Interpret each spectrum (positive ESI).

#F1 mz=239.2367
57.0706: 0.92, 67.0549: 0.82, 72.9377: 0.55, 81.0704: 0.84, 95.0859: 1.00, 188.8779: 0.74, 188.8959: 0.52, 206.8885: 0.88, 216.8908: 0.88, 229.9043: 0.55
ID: Best ion formula, uncertain: C16H31O+. Some main peaks are unassigned, so the spectrum may be mixed. It comes off at 0.2 min.

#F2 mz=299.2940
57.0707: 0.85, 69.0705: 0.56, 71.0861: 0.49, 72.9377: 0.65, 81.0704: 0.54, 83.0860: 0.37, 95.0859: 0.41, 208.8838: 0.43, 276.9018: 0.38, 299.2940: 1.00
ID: Ion C19H39O2+, likely [M+H]+ of C19H38O2; structure open. It comes off at 0.2 min.

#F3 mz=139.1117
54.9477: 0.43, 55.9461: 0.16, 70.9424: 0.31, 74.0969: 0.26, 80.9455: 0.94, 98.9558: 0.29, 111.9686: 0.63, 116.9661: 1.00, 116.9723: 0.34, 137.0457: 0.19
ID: Likely inorganic or metal-containing ion. It comes off at 0.2 min.

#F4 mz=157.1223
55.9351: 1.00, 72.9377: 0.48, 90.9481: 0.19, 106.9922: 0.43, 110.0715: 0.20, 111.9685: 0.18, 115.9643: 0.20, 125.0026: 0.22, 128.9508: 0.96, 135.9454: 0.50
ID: Best ion formula, uncertain: C9H17O2+. This scan alone may not settle the call. Some main peaks are unassigned, so the spectrum may be mixed. It comes off at 0.2 min.

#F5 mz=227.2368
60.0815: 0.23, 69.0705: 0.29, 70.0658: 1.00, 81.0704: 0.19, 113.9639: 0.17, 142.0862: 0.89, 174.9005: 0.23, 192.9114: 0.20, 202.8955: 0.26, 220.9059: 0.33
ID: Small ions: 69.0705 C5H9+. It comes off at 0.2 min.

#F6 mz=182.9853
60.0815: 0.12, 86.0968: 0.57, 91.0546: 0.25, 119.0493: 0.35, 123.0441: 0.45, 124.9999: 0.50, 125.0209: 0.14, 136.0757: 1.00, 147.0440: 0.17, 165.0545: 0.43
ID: Reads as iron adduct ion (FeC5H7N2O2+). This scan alone may not settle the call. It comes off at 0.2 min.

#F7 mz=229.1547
58.0659: 0.05 C3H8N+, 60.0815: 0.06 C3H10N+ protonated trimethylamine, 70.0658: 0.28 C4H8N+ pyrrolinium (proline/pyrrolidine immonium), 114.0552: 0.03 C5H8NO2+, 114.0913: 0.01 C6H12NO+, 124.0758: 0.03 C7H10NO+, 142.0863: 0.27 C7H12NO2+ (C4H9NO lost), 143.0900: 0.02, 170.0808: 0.01 C8H12NO3+ (C3H9N lost), 229.1545: 1.00 C11H21N2O3+ precursor
ID: Likely Tmap, CC(C(=O)N1CCCC1C(=O)[O-])[N+](C)(C)C (C11H21N2O3, [M]+). Class: Carboxylic acids and derivatives. It comes off at 0.3 min.
Possible structures for C11H20N2O3 [M]+ (probability): Tmap, CC(C(=O)N1CCCC1C(=O)[O-])[N+](C)(C)C 70%; something else 30%

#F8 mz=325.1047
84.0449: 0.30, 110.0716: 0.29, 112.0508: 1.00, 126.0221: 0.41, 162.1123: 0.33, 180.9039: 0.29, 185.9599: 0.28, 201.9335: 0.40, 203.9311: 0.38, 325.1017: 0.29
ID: Small ions: 112.0508 C4H6N3O+, 110.0716 C5H8N3+, 84.0449 C4H6NO+. It comes off at 0.3 min.

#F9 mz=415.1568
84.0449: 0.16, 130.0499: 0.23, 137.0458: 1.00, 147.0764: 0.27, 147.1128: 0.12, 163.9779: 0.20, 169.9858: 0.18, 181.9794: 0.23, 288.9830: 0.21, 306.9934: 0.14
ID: Small ions: 147.1128 C6H15N2O2+, 147.0764 C5H11N2O3+, 130.0499 C5H8NO3+, 84.0449 C4H6NO+. It comes off at 0.3 min.

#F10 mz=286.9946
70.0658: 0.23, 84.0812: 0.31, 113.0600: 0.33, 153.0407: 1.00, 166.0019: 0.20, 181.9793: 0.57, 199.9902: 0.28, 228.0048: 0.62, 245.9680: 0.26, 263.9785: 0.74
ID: Small ions: 84.0812 C5H10N+, 70.0658 C4H8N+. It comes off at 0.3 min.

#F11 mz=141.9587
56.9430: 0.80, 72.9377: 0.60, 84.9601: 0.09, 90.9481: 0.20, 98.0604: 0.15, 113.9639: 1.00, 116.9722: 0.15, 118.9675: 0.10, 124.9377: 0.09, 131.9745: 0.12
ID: Reads as iron adduct ion (FeC3H4NO2+). It comes off at 0.4 min.

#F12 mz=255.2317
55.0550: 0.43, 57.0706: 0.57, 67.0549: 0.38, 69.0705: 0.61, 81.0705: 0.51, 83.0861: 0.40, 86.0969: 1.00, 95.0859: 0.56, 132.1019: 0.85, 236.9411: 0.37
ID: Small ions: 95.0859 C7H11+, 83.0861 C6H11+, 81.0705 C6H9+, 69.0705 C5H9+, 67.0549 C5H7+, 57.0706 C4H9+, 55.0550 C4H7+. It comes off at 0.4 min.

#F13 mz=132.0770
84.0448: 0.04, 86.0969: 0.34, 87.0557: 0.05 C3H7N2O+ (CH3NO lost), 87.1003: 0.02, 90.0554: 1.00 C3H8NO2+ (CH2N2 lost), 91.0590: 0.03, 132.0768: 0.56 C4H10N3O2+ precursor
ID: Likely Creatine, CN(CC(=O)O)C(=N)N (C4H9N3O2, [M+H]+). Class: Carboxylic acids and derivatives. It comes off at 0.4 min.
Possible structures for C4H9N3O2 [M+H]+ (probability): Creatine, CN(CC(=O)O)C(=N)N 89%; something else 11%

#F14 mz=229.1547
58.0659: 0.04 C3H8N+, 60.0815: 0.07 C3H10N+ protonated trimethylamine, 70.0658: 0.27 C4H8N+ pyrrolinium (proline/pyrrolidine immonium), 71.0692: 0.01, 114.0551: 0.03 C5H8NO2+, 124.0758: 0.03 C7H10NO+, 142.0863: 0.28 C7H12NO2+ (C4H9NO lost), 143.0899: 0.02, 170.0811: 0.01 C8H12NO3+ (C3H9N lost), 229.1546: 1.00 C11H21N2O3+ precursor
ID: Likely Tmap, CC(C(=O)N1CCCC1C(=O)[O-])[N+](C)(C)C (C11H21N2O3, [M]+). Class: Carboxylic acids and derivatives. It comes off at 0.4 min.
Possible structures for C11H20N2O3 [M]+ (probability): Tmap, CC(C(=O)N1CCCC1C(=O)[O-])[N+](C)(C)C 70%; something else 30%

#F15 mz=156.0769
67.0549: 0.10 C5H7+ (CH3N3O2 lost), 69.0705: 0.05 C5H9+ (CHN3O2 lost), 72.9377: 0.16, 83.0609: 0.07 C4H7N2+ from *Cc1c[nH]cn1, 95.0608: 0.07 C5H7N2+ (CH3NO2 lost), 95.0859: 0.05, 109.1015: 0.05, 110.0715: 1.00 C5H8N3+ histidine immonium, 113.9639: 0.22, 156.0767: 0.19 C6H10N3O2+ precursor
ID: Likely histidine, NC(Cc1c[nH]cn1)C(=O)O (C6H9N3O2, [M+H]+). Class: Carboxylic acids and derivatives. It comes off at 0.5 min.
Possible structures for C6H9N3O2 [M+H]+ (probability): histidine, NC(Cc1c[nH]cn1)C(=O)O 81%; something else 19%

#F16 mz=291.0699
70.0658: 0.06 C4H8N+, 120.0810: 0.07 C8H10N+, 159.0277: 1.00 C5H4N4NaO+, 160.0318: 0.04, 166.0864: 0.05 C9H12NO2+, 169.9857: 0.14, 170.9139: 0.03, 250.8802: 0.11, 268.8905: 0.14, 291.0700: 0.20 C10H12N4NaO5+ precursor
ID: Likely Inosine, O=c1nc[nH]c2c1ncn2C1OC(CO)C(O)C1O (C10H12N4O5, [M+Na]+). Class: Purine nucleosides. It comes off at 0.5 min.
Possible structures for C10H12N4O5 [M+Na]+ (probability): Inosine, O=c1nc[nH]c2c1ncn2C1OC(CO)C(O)C1O 81%; something else 19%

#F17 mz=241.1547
58.0659: 0.16 C3H8N+, 70.0658: 0.04 C4H8N+, 81.0704: 0.04 C6H9+, 84.0813: 0.09 C5H10N+, 95.0861: 0.04 C7H11+, 98.9846: 0.08, 128.1071: 0.04 C7H14NO+, 193.9299: 0.04, 196.0970: 0.05 C10H14NO3+ (C2H7N lost), 241.1545: 1.00 C12H21N2O3+ precursor
ID: Best ion formula, uncertain: C12H21N2O3+. This scan alone may not settle the call. It comes off at 0.5 min.

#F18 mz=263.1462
60.0815: 0.10 C3H10N+, 81.0705: 0.07, 85.0289: 0.84 C4H5O2+, 90.0554: 0.26 C3H8NO2+, 122.0714: 0.23 C6H8N3+, 132.0768: 1.00 C4H10N3O2+, 144.0476: 0.06, 164.9318: 0.07, 181.9795: 0.12, 246.1332: 0.07
ID: Tentatively Creatine, CN(CC(=O)O)C(=N)N (C4H9N3O2, [2M+H]+). Another ion of the same compound would help confirm this. It comes off at 0.5 min.

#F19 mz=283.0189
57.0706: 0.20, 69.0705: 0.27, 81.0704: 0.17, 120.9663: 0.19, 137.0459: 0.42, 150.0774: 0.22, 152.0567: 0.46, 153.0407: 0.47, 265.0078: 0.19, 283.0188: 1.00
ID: Ion C6H13NaO9P+, likely [M+Na]+ of C6H13O9P; structure open. It comes off at 0.5 min.

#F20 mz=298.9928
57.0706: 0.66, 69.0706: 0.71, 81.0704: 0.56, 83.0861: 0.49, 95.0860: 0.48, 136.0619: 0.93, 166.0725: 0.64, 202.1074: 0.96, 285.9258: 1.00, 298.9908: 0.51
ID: Small ions: 95.0860 C7H11+, 83.0861 C6H11+, 81.0704 C6H9+, 69.0706 C5H9+, 57.0706 C4H9+. It comes off at 0.5 min.

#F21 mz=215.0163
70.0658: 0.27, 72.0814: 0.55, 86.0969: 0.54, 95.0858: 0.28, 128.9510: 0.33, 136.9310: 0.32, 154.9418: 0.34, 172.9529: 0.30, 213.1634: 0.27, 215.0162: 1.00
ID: Unassigned. It comes off at 0.5 min.

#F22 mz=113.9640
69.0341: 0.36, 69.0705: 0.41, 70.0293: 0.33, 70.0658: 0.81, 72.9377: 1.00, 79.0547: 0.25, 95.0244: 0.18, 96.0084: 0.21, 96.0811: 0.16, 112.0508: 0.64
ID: No confident match or formula. It comes off at 0.5 min.

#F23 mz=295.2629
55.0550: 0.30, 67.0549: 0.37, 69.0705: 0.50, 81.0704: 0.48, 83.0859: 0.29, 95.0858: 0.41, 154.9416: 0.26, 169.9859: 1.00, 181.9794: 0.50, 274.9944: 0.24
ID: Small ions: 95.0858 C7H11+, 83.0859 C6H11+, 81.0704 C6H9+, 69.0705 C5H9+, 67.0549 C5H7+, 55.0550 C4H7+. It comes off at 0.5 min.

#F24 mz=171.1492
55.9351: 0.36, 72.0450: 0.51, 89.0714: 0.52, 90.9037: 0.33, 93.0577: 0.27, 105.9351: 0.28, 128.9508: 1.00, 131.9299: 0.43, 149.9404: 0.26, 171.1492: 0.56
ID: Best ion formula, uncertain: C9H19N2O+. Another ion of the same compound would help confirm this. It comes off at 0.5 min.

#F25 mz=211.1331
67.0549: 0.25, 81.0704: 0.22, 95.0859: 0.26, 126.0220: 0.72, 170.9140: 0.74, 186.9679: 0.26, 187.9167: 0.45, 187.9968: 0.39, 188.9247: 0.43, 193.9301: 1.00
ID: Small ions: 95.0859 C7H11+, 81.0704 C6H9+, 67.0549 C5H7+. It comes off at 0.5 min.

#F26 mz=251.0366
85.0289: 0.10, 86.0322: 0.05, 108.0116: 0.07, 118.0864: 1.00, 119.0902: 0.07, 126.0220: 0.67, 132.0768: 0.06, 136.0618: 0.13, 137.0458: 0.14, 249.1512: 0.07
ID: Best ion formula, uncertain: C4H15N2O6S2+. Another ion of the same compound would help confirm this. Some main peaks are unassigned, so the spectrum may be mixed. It comes off at 0.5 min.

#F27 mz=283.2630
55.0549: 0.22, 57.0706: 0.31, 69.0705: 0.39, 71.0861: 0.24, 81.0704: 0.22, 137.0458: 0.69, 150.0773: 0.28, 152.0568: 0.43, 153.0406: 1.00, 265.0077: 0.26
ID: The ion is C18H35O2+. It comes off at 0.6 min.

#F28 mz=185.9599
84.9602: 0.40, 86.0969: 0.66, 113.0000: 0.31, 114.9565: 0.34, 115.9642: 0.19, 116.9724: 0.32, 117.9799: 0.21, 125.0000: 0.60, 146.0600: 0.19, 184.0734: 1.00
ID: Unassigned. It comes off at 0.6 min.

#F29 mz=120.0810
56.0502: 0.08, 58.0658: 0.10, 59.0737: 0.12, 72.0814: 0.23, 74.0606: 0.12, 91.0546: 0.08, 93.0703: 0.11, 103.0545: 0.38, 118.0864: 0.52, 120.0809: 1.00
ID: The ion is C8H10N+. It comes off at 0.6 min.

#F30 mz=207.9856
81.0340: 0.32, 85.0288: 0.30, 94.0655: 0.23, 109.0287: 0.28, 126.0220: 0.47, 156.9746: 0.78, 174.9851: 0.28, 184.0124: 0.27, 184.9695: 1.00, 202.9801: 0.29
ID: Likely inorganic or metal-containing ion. This scan alone may not settle the call. It comes off at 0.6 min.

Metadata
Species: Mus musculus
MS platform: Q Exactive
Latitude and longitude as deposited: 35.19 N, 97.44 W
Method: C8 column, positive mode, Q Exactive
Extract: methanol-water (1:1)
Material: heart slices
Title: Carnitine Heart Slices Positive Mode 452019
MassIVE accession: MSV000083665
